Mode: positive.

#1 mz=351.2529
	(83.0492, 82) (C5H7O+)
	(123.0804, 89) (C8H11O+)
	(132.9816, 47)
	(137.1323, 100) (C10H17+)
	(183.1395, 51)
What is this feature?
Composition C21H35O4+; not identified further. This scan alone may not settle the call. Confidence 0.91. The spectrum may be mixed. Elutes at 2.4 min. Energy setting: 30.

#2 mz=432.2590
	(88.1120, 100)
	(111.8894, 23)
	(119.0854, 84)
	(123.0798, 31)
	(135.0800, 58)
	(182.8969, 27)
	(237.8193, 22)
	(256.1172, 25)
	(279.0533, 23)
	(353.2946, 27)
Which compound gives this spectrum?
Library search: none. No confident formula. Fragments with one fitting formula: 135.0800 C9H11O+, 123.0798 C8H11O+, 119.0854 C9H11+, 88.1120 C5H14N+. The spectrum may be mixed. Elutes at 2.4 min. Energy setting: 30.

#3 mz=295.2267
	(50.9527, 34)
	(65.0055, 33)
	(71.8982, 34)
	(95.0856, 58) (C7H11+)
	(109.1010, 49) (C8H13+)
	(123.1171, 100) (C9H15+)
	(137.1323, 36) (C10H17+)
	(252.2895, 39)
	(273.9498, 35)
Annotation?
Tentative composition C18H31O3+. Confidence 0.73. The spectrum may be mixed. Elutes at 2.4 min. Energy setting: 30.

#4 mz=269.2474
	(69.0697, 100) (C5H9+)
	(99.0231, 61)
	(108.8707, 55)
	(109.1008, 100) (C8H13+)
	(123.0810, 88) (C8H11O+)
	(135.0373, 52)
What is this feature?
Tentative composition C17H33O2+. Confidence 0.86. The spectrum may be mixed. Elutes at 2.4 min. Energy setting: 30.
Structure candidates for C17H32O2 [M+H]+, most likely first: 12Z-Pentadecenyl acetate, CCC=CCCCCCCCCCCCOC(C)=O: 0.12 | 2-(3,3,5-trimethylcyclohexyl)oxycyclooctan-1-ol, CC1CC(OC2CCCCCCC2O)CC(C)(C)C1: 0.05 | something else: 0.83

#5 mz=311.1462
	(55.0688, 54)
	(60.9419, 53)
	(69.0700, 60) (C5H9+)
	(109.1011, 100) (C8H13+)
What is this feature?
Tentative composition C14H24NaO6+. This ion alone may not settle the call. Confidence 0.84. The spectrum may be mixed. Elutes at 2.4 min. Energy setting: 30.

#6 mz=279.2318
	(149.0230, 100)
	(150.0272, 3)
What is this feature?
Composition C18H31O2+; not identified further. This scan alone may not settle the call. Much of the strong signal is not assigned to this ion. The spectrum may be mixed. Elutes at 2.4 min. Energy setting: 30.

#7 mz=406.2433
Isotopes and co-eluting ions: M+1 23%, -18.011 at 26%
	(88.1121, 97) (C5H14N+)
	(99.0434, 79) (C5H7O2+)
	(113.0589, 71) (C6H9O2+)
	(169.0862, 100) (C9H13O3+)
	(285.9738, 83)
Annotation?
Tentative composition C19H36NO8+. Confidence 0.51. Elutes at 2.4 min. Energy setting: 30.
Structure candidates for C19H32O8 [M+NH4]+, most likely first: C=CC(=O)OCCOCC(CC)(COCCOC)COCCOC(=O)C=C: 0.15 | something else: 0.85

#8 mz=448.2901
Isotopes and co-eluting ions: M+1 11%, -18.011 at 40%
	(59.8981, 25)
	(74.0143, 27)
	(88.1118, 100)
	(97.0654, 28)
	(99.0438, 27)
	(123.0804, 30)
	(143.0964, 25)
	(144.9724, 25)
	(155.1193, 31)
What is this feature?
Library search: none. No confident formula. Fragments with one fitting formula: 123.0804 C8H11O+, 99.0438 C5H7O2+, 88.1118 C5H14N+. Elutes at 2.4 min. Energy setting: 30.

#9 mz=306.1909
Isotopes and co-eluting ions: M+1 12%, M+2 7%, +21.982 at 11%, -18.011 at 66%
	(69.0701, 52) (C5H9+)
	(97.0652, 53) (C6H9O+)
	(113.0598, 100) (C6H9O2+)
	(174.9051, 43)
	(259.8676, 43)
What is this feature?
Tentative composition C14H28NO6+. Confidence 0.86. Elutes at 2.4 min. Energy setting: 30.

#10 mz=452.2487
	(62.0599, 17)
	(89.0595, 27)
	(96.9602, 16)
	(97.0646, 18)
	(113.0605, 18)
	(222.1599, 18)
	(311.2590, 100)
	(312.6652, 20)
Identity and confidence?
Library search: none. No confident formula. Fragments with one fitting formula: 97.0646 C6H9O+, 89.0595 C4H9O2+, 62.0599 C2H8NO+. The spectrum may be mixed. Elutes at 2.4 min. Energy setting: 30.

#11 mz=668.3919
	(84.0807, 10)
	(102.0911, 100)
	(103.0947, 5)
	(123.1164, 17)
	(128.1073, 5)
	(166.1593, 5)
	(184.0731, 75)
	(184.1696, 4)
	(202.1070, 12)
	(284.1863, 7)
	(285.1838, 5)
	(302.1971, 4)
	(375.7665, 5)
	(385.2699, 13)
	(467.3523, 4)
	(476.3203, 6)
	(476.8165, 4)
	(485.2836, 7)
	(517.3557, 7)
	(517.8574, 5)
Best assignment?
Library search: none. No confident formula. Fragments with one fitting formula: 123.1164 C9H15+, 102.0911 C5H12NO+, 84.0807 C5H10N+. The spectrum may be mixed. Elutes at 2.4 min. Energy setting: 30.

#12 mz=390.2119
	(88.1121, 83)
	(149.0232, 100) (C8H5O3+)
	(169.0855, 77) (C9H13O3+)
	(220.9680, 74)
	(243.2592, 76)
Best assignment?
Tentative composition C18H32NO8+. This scan alone may not settle the call. Confidence 0.80. The spectrum may be mixed. Elutes at 2.4 min. Energy setting: 30.

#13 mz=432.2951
	(52.9944, 26)
	(88.1121, 49) (C5H14N+)
	(119.0855, 100) (C9H11+)
	(135.0806, 29) (C9H11O+)
Best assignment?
Tentative composition C22H42NO7+. This scan alone may not settle the call. Confidence 0.71. The spectrum may be mixed. Elutes at 2.4 min. Energy setting: 30.

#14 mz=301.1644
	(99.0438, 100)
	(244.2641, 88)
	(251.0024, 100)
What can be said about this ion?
Tentative composition C15H25O6+. This ion alone may not settle the call. The spectrum may be mixed. Elutes at 2.4 min. Energy setting: 30.

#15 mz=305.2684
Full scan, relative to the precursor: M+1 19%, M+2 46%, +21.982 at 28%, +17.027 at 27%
	(57.0698, 61) (C4H9+)
	(71.0855, 91) (C5H11+)
	(85.1011, 100) (C6H13+)
	(184.9507, 30)
What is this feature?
Likely formula C17H36O4 ([M+H]+, ion C17H37O4+). Confidence 0.79. Elutes at 2.4 min. Energy setting: 30.
Structure candidates for C17H36O4 [M+H]+, most likely first: 2-[2-(2-undecoxyethoxy)ethoxy]ethanol, CCCCCCCCCCCOCCOCCOCCO: 0.13 | 2-[2-[2-(8-methyldecoxy)ethoxy]ethoxy]ethanol, CCC(C)CCCCCCCOCCOCCOCCO: 0.07 | something else: 0.80

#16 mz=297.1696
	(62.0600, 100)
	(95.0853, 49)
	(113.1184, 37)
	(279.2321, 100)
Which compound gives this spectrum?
Tentative composition C16H25O5+. This ion alone may not settle the call. Much of the strong signal is not assigned to this ion. The spectrum may be mixed. Elutes at 2.4 min. Energy setting: 30.

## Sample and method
Species: Caenorhabditis elegans
MS platform: Thermo Orbitrap ID-X Tribrid
Study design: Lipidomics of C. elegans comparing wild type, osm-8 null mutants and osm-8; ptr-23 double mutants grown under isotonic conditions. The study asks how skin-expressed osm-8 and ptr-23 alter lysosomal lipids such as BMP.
Sample metadata: method: positive mode lipidomics, C18; medium: NGM plates with OP50, 51 mM NaCl; material: whole worms (day 1 adults); genotype: osm-8(dr170) ptr-23(dr180) double mutant; time: day 1 adult
Data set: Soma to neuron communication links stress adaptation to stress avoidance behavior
